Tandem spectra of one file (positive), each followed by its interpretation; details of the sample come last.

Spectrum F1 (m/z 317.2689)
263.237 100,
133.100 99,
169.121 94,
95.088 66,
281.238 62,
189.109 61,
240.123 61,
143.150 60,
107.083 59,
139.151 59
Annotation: Composition C18H37O4+; not identified further. Much of the strong signal is not assigned to this ion. Observed at 5.8 min.

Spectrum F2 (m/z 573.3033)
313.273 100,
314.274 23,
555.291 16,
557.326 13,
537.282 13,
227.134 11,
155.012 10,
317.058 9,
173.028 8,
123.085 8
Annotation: Tentatively the lipid LPI 16:0 (C25H49O12P, [M+H]+). Observed at 5.9 min.
Peak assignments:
313.273 = C19H37O3+
537.282 = C25H46O10P+ loss of 2 H2O
555.291 = C25H48O11P+ loss of H2O

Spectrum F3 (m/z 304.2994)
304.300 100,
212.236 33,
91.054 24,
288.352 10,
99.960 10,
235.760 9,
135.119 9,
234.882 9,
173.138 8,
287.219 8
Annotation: [M]+ of C21H38N; a weak lead is Benzododecinium, CCCCCCCCCCCC[N+](C)(C)Cc1ccccc1 or something close to it. Observed at 6.0 min.

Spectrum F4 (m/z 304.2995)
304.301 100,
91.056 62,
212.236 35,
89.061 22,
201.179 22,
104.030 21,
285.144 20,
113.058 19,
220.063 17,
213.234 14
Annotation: Best ion formula, uncertain: C21H38N+. Much of the strong signal is not assigned to this ion. Observed at 6.0 min.

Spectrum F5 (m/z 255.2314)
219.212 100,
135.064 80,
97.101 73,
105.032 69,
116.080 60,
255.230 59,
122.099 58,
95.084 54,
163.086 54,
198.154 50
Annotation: Small ions: 97.101 C7H13+. Formula: undetermined. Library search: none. Observed at 6.1 min.

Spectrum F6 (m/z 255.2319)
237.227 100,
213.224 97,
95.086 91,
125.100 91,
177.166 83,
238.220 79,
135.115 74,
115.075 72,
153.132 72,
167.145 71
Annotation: Ion C16H31O2+, likely [M+H]+ of C16H30O2; structure open. Much of the strong signal is not assigned to this ion. Observed at 6.1 min.

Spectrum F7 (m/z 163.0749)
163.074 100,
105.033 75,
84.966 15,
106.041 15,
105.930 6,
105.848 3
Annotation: Best ion formula, uncertain: C10H11O2+. This scan alone may not settle the call. Observed at 6.2 min.
Peak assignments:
105.033 = C7H5O+ loss of C3H6O
106.041 = C7H6O+•
163.074 = C10H11O2+ (precursor)
Possible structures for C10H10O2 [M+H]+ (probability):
Benzoylacetone, CC(=O)CC(=O)c1ccccc1 0.22
Allyl benzoate, C=CCOC(=O)c1ccccc1 0.10
something else 0.68

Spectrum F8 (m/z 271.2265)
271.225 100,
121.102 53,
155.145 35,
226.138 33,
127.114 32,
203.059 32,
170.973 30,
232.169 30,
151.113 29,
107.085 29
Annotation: Best ion formula, uncertain: C16H31O3+. Observed at 6.2 min.

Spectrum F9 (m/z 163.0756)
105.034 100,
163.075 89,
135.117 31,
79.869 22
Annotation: Composition C10H11O2+; not identified further. This scan alone may not settle the call. Observed at 6.2 min.
Peak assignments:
105.034 = C7H5O+ loss of C3H6O
163.075 = C10H11O2+ (precursor)
Possible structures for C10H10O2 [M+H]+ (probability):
Benzoylacetone, CC(=O)CC(=O)c1ccccc1 0.37
Allyl benzoate, C=CCOC(=O)c1ccccc1 0.16
something else 0.47

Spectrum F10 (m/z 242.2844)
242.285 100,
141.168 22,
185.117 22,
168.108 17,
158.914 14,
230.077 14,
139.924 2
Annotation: Composition C16H36N+; not identified further. Observed at 6.2 min.

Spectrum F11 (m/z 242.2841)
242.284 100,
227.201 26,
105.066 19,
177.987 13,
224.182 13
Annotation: Best ion formula, uncertain: C16H36N+. Observed at 6.3 min.

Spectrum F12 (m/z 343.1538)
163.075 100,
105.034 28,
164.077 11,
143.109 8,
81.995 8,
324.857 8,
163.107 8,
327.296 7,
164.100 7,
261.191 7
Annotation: Likely Di(propylene glycol) dibenzoate, CC(COCC(C)OC(=O)c1ccccc1)OC(=O)c1ccccc1 or a close isomer (C20H22O5, [M+H]+). Observed at 6.3 min.
Peak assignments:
105.034 = C7H5O+
163.075 = C10H11O2+ loss of C10H12O3
Possible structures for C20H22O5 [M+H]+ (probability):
Di(propylene glycol) dibenzoate, CC(COCC(C)OC(=O)c1ccccc1)OC(=O)c1ccccc1 0.43
2-(2-benzoyloxypropoxy)propyl benzoate, CC(COC(=O)c1ccccc1)OCC(C)OC(=O)c1ccccc1 0.04
3-(3-benzoyloxypropoxy)propyl benzoate, O=C(OCCCOCCCOC(=O)c1ccccc1)c1ccccc1 0.04
something else 0.49

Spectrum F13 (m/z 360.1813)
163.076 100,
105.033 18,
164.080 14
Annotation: Composition C20H26NO5+; not identified further. This scan alone may not settle the call. Observed at 6.3 min.
Peak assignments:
105.033 = C7H5O+
163.076 = C10H11O2+ loss of C10H15NO3

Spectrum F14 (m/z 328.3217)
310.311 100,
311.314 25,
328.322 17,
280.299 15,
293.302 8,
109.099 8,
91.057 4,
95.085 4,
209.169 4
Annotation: Ion C20H42NO2+, likely [M+H]+ of C20H41NO2; structure open. Observed at 6.3 min.
Peak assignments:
95.085 = C7H11+
280.299 = C19H38N+ loss of CH4O2
310.311 = C20H40NO+ loss of H2O
328.322 = C20H42NO2+ (precursor)
Possible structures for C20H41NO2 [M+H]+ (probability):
N,N-Dimethylsphingosine, CCCCCCCCCCCCCC=CC(O)C(CO)N(C)C 0.10
2-(methylamino)nonadec-4-ene-1,3-diol, CCCCCCCCCCCCCCC=CC(O)C(CO)NC 0.03
something else 0.87

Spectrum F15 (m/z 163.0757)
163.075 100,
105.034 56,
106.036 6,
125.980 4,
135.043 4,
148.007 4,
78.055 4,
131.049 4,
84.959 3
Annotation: Composition C10H11O2+; not identified further. This scan alone may not settle the call. Observed at 6.3 min.
Peak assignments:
105.034 = C7H5O+ loss of C3H6O
131.049 = C9H7O+ loss of CH4O
163.075 = C10H11O2+ (precursor)
Possible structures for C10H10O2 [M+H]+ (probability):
Benzoylacetone, CC(=O)CC(=O)c1ccccc1 0.37
Allyl benzoate, C=CCOC(=O)c1ccccc1 0.16
something else 0.47

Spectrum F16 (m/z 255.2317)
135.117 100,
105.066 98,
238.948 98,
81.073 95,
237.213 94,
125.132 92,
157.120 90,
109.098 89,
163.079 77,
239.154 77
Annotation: Best ion formula, uncertain: C16H31O2+. Much of the strong signal is not assigned to this ion. Observed at 6.3 min.

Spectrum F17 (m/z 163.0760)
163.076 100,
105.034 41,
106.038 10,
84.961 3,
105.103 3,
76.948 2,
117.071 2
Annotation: Composition C10H11O2+; not identified further. This scan alone may not settle the call. Observed at 6.3 min.
Peak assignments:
105.034 = C7H5O+ loss of C3H6O
163.076 = C10H11O2+ (precursor)
Possible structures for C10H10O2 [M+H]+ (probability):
Benzoylacetone, CC(=O)CC(=O)c1ccccc1 0.33
Allyl benzoate, C=CCOC(=O)c1ccccc1 0.14
something else 0.53

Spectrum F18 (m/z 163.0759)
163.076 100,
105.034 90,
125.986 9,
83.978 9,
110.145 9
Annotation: Ion C10H11O2+, likely [M+H]+ of C10H10O2; structure open. Observed at 6.3 min.
Peak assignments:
105.034 = C7H5O+ loss of C3H6O
163.076 = C10H11O2+ (precursor)
Possible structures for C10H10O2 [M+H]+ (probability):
1-hexa-1,3,5-triynoxybutan-2-ol, C#CC#CC#COCC(O)CC 0.26
Allyl benzoate, C=CCOC(=O)c1ccccc1 0.13
1-(7-methoxycyclohepta-1,3,4,6-tetraen-1-yl)ethanone, COC1=CC=C=CC=C1C(C)=O 0.10
something else 0.51

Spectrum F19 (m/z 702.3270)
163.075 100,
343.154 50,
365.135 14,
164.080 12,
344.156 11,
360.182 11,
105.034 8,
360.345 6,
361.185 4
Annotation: Tentatively Di(propylene glycol) dibenzoate, CC(COCC(C)OC(=O)c1ccccc1)OC(=O)c1ccccc1 (C20H22O5, [2M+NH4]+). Another ion of the same compound would help confirm this. Observed at 6.3 min.
Peak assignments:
105.034 = C7H5O+
163.075 = C10H11O2+
343.154 = C20H23O5+
360.182 = C20H26NO5+

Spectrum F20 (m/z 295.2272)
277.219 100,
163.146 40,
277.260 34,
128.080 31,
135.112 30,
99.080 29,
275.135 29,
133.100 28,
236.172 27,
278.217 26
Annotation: Formula: undetermined. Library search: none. Observed at 6.3 min.

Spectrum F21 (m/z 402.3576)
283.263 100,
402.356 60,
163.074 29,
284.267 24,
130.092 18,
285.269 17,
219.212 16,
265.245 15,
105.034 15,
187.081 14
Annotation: Best ion formula, uncertain: C23H48NO4+. Observed at 6.4 min.

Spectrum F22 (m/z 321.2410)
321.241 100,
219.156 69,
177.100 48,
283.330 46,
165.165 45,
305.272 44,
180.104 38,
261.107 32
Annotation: Best ion formula, uncertain: C18H34NaO3+. Another ion of the same compound would help confirm this. Much of the strong signal is not assigned to this ion. Observed at 6.4 min.

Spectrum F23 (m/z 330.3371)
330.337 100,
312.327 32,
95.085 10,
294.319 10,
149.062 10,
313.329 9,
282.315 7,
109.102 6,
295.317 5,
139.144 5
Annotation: Composition C20H44NO2+; not identified further. Observed at 6.4 min.

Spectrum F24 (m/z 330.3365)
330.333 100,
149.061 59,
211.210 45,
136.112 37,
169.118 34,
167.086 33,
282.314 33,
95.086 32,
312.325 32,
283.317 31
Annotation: Precursor loses H2O to 312.325. Small ions: 95.086 C7H11+. Formula: undetermined. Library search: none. Observed at 6.5 min.

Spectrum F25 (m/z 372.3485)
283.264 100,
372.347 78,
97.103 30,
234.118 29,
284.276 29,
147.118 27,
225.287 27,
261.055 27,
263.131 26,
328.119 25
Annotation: Best ion formula, uncertain: C22H46NO3+. Observed at 6.5 min.

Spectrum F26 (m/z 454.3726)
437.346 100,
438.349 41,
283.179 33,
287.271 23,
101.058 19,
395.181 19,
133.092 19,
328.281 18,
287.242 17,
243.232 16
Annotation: Precursor loses NH3 to 437.346. Formula: undetermined. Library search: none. Observed at 6.5 min.

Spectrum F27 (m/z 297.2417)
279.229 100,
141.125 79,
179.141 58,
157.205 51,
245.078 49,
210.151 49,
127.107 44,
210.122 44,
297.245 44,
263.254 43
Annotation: Composition C18H33O3+; not identified further. This scan alone may not settle the call. Much of the strong signal is not assigned to this ion. Observed at 6.5 min.

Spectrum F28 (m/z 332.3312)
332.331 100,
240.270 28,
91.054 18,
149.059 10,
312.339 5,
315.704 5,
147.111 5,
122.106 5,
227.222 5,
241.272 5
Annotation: Composition C23H42N+; not identified further. Observed at 6.5 min.

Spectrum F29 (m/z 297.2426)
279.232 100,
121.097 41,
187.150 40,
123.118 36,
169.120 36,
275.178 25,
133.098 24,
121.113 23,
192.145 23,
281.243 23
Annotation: Composition C18H33O3+; not identified further. Much of the strong signal is not assigned to this ion. Observed at 6.5 min.

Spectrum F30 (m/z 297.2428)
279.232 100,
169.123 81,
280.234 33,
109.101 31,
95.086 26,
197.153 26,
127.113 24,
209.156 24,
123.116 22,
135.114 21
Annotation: Composition C18H33O3+; not identified further. Observed at 6.6 min.

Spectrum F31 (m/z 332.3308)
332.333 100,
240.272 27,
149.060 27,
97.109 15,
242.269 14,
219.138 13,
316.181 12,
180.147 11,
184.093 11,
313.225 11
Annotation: Best ion formula, uncertain: C23H42N+. Observed at 6.6 min.

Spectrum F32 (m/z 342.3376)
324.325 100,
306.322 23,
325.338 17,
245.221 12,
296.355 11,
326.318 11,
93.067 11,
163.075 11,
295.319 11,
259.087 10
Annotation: Best ion formula, uncertain: C21H44NO2+. Observed at 6.6 min.
Peak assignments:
324.325 = C21H42NO+ loss of H2O

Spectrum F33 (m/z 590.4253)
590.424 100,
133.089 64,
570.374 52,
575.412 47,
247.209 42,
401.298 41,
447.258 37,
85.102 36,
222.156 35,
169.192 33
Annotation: Best ion formula, uncertain: C31H60NO9+. This scan alone may not settle the call. Observed at 6.7 min.

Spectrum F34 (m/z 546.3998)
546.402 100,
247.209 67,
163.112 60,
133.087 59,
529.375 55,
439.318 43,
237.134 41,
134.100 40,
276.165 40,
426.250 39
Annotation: Best ion formula, uncertain: C29H56NO8+. Observed at 6.7 min.

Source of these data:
Species: Homo sapiens
Instrument: maXis
Clinical group: healthy
Method: C18 reverse phase, ESI positive, maXis
Material: skin swab
Extract: ethanol-water (1:1)
Title: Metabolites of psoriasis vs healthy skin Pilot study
